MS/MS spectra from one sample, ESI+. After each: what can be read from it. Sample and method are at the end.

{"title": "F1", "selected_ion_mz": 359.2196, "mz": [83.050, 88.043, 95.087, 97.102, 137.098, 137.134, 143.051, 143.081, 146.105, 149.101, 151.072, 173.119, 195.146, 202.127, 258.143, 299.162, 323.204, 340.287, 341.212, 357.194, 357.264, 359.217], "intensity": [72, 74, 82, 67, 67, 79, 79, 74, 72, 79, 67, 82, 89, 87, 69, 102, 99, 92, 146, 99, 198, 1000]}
Best ion formula, uncertain: C20H32NaO4+. Observed at 277 s.

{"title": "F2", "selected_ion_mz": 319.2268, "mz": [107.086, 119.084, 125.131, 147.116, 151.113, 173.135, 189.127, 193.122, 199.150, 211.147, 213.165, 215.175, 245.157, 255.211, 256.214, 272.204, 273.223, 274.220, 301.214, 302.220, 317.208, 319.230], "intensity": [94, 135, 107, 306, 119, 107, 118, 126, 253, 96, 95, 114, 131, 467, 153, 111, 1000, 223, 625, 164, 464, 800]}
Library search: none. Formula: undetermined. Losses from the precursor: CH2O2 to 273.223, CH2O2 + H2O to 255.211. By mass alone: 147.116 C11H15+, 107.086 C8H11+. Observed at 278 s.

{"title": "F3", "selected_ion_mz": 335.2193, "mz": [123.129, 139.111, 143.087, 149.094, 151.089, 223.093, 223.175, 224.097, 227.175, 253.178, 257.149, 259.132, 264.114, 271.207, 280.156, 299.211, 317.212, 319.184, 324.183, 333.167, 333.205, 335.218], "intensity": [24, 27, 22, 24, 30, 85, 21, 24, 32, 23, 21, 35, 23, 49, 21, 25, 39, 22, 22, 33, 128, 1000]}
Best ion formula, uncertain: C18H32NaO4+. This scan alone may not settle the call. Observed at 279 s.

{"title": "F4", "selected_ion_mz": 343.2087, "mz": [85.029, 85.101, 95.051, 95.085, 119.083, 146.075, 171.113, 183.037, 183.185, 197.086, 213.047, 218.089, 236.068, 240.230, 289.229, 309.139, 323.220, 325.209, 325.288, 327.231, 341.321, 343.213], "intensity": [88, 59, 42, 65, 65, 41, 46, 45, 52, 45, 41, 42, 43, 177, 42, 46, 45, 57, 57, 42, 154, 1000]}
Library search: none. Formula: undetermined. By mass alone: 95.085 C7H11+, 85.101 C6H13+, 85.029 C4H5O2+. Observed at 280 s.

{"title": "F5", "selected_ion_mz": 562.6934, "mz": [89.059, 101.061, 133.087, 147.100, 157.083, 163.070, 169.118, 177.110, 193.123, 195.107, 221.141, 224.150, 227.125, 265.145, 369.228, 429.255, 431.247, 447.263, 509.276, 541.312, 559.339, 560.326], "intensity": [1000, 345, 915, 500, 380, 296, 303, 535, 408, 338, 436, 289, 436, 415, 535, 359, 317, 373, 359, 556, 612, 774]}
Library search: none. Formula: undetermined. By mass alone: 89.059 C4H9O2+. Possible markers: 89.059 (polyethylene glycol unit). Observed at 280 s.

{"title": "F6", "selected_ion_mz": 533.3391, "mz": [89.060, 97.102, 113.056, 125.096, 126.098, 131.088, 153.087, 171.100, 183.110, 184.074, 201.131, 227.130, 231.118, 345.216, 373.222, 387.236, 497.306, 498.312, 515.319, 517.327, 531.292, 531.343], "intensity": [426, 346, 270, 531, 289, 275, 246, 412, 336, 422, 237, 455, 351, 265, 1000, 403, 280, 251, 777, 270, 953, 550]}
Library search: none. Formula: undetermined. By mass alone: 125.096 C8H13O+, 97.102 C7H13+, 89.060 C4H9O2+. Possible markers: 89.060 (polyethylene glycol unit). Observed at 280 s.

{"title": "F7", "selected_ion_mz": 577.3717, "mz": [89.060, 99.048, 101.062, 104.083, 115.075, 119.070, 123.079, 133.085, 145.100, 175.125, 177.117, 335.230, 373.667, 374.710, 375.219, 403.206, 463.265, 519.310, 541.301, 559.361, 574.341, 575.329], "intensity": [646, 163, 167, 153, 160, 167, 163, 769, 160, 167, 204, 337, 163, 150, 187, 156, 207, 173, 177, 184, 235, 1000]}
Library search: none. Formula: undetermined. Losses from the precursor: H2O to 559.361. By mass alone: 119.070 C5H11O3+, 89.060 C4H9O2+. Possible markers: 89.060 (polyethylene glycol unit). Observed at 281 s.

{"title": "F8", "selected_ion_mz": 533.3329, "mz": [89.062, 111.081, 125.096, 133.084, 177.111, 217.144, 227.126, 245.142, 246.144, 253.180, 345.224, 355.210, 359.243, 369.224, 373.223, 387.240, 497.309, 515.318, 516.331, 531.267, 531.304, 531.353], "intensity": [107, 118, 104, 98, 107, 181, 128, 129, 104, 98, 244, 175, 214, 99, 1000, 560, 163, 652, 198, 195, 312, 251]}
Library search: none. Formula: undetermined. By mass alone: 125.096 C8H13O+, 111.081 C7H11O+. Observed at 281 s.

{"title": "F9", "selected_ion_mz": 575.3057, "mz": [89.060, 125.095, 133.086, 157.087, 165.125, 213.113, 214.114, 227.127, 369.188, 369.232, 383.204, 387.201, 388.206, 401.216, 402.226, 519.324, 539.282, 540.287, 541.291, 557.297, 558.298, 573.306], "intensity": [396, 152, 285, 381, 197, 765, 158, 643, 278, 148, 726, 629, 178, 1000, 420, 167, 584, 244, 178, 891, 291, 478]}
Best ion formula, uncertain: C28H47O12+. This scan alone may not settle the call. Observed at 282 s.

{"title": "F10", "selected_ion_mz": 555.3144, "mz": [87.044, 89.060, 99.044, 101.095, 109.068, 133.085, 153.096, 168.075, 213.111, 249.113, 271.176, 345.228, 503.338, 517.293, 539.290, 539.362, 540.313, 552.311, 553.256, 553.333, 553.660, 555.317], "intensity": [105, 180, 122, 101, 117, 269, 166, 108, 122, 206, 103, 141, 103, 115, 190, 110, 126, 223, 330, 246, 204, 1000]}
Best ion formula, uncertain: C27H48NaO10+. This ion alone may not settle the call. Observed at 282 s.

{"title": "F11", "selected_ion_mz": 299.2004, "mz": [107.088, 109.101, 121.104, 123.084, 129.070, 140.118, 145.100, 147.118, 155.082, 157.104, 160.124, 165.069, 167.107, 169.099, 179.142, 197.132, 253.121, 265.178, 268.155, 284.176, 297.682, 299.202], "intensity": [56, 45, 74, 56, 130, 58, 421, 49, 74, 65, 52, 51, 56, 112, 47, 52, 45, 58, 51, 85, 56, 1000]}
Best ion formula, uncertain: C20H27O2+. Observed at 285 s.

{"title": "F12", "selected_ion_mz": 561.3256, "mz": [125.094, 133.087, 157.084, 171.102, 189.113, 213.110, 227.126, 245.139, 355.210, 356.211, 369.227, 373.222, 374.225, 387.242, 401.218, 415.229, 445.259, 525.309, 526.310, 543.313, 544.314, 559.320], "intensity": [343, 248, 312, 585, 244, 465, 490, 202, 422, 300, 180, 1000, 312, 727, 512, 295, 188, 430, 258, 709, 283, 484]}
The ion is C28H49O11+. This scan alone may not settle the call. Observed at 287 s.

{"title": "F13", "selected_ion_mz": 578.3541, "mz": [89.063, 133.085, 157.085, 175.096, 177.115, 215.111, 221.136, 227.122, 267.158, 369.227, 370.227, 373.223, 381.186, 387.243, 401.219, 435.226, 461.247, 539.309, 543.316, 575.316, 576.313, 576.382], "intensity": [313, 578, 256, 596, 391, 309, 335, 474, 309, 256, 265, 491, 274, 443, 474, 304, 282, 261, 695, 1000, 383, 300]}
The ion is C28H52NO11+. This scan alone may not settle the call. Observed at 289 s.

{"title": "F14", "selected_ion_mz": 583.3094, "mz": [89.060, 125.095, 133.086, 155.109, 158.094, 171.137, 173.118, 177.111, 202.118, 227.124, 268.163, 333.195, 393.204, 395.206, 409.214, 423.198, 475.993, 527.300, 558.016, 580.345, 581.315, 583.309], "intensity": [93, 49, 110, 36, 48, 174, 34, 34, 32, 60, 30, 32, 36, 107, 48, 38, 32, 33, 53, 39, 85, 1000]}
The ion is C28H48NaO11+. This ion alone may not settle the call. Observed at 289 s.

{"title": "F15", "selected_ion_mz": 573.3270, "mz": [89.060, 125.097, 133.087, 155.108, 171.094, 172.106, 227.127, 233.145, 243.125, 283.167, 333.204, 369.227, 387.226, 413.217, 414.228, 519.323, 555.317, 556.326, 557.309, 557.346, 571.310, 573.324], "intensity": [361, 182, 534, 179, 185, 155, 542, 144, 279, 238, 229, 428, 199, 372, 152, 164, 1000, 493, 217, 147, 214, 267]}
Best ion formula, uncertain: C29H49O11+. This ion alone may not settle the call. Observed at 290 s.
Peak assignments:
89.060: C4H9O2+
125.097: C8H13O+
227.127: C12H19O4+
369.227: C20H33O6+
413.217: C21H33O8+
555.317: C29H47O10+ loss of H2O
556.326: C29H48O10+•
573.324: precursor

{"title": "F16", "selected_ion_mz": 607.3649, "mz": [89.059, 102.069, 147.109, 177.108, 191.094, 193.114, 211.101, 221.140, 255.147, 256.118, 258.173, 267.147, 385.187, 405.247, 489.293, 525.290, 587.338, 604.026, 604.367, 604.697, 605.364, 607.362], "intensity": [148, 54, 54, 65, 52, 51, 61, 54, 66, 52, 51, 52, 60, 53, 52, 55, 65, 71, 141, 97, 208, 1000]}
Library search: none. Formula: undetermined. By mass alone: 89.059 C4H9O2+. Possible markers: 89.059 (polyethylene glycol unit). Observed at 290 s.

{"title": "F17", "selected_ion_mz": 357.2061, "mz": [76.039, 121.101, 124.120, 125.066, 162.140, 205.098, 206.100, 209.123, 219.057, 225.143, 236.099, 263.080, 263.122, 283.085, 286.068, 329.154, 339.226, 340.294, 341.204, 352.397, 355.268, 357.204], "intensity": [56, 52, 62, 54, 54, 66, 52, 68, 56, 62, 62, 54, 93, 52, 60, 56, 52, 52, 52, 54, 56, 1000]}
Best ion formula, uncertain: C22H29O4+. This scan alone may not settle the call. Observed at 291 s.

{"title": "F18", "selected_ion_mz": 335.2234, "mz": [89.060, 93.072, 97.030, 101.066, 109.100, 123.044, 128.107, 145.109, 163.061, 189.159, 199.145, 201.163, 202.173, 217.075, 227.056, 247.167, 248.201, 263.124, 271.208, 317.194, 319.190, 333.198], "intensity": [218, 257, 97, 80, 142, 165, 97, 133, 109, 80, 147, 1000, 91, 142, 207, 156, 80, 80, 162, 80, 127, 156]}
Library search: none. Formula: undetermined. Losses from the precursor: CH2O2 + H2O to 271.208. By mass alone: 145.109 C5H13N4O+, 128.107 C7H14NO+, 89.060 C4H9O2+. Possible markers: 89.060 (polyethylene glycol unit). Observed at 292 s.

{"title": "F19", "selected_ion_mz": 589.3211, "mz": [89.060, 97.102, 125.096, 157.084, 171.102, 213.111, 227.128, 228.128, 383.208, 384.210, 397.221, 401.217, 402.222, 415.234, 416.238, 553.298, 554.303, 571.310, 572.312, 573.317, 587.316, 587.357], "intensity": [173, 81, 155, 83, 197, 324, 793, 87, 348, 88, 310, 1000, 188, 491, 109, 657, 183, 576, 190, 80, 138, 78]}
Best ion formula, uncertain: C29H49O12+. Observed at 292 s.
Peak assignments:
89.060: C4H9O2+
97.102: C7H13+
125.096: C8H13O+
171.102: C9H15O3+
227.128: C12H19O4+
383.208: C20H31O7+
397.221: C21H33O7+
401.217: C20H33O8+
415.234: C21H35O8+
571.310: C29H47O11+ loss of H2O

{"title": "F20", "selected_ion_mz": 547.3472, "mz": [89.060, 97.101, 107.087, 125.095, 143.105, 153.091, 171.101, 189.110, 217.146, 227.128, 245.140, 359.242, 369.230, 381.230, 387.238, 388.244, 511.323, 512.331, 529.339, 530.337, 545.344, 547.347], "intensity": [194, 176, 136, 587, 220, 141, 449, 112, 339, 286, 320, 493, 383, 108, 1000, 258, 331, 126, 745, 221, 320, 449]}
Best ion formula, uncertain: C28H51O10+. Observed at 293 s.
Peak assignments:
89.060: C4H9O2+
97.101: C7H13+
107.087: C8H11+
125.095: C8H13O+
153.091: C9H13O2+
227.128: C12H19O4+
359.242: C19H35O6+
387.238: C20H35O7+
529.339: C28H49O9+ loss of H2O

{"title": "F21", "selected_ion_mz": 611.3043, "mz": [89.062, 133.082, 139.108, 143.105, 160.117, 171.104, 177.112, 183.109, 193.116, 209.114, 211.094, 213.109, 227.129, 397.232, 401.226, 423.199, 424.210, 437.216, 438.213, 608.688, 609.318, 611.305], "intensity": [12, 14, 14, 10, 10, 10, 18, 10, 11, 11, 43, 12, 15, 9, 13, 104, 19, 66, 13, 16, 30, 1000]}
Best ion formula, uncertain: C29H48NaO12+. Observed at 293 s.
Peak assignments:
209.114: C10H18NaO3+
211.094: C9H16NaO4+
227.129: C12H19O4+
423.199: C20H32NaO8+
424.210: C22H32O8+•
611.305: precursor

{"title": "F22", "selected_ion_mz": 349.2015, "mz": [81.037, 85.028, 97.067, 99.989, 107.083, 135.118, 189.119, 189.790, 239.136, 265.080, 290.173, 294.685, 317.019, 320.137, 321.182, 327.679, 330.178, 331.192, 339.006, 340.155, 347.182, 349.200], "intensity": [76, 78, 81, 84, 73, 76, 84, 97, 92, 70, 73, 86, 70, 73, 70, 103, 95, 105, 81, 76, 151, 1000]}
Best ion formula, uncertain: C20H29O5+. This spectrum alone may not be enough to confirm it. Observed at 295 s.
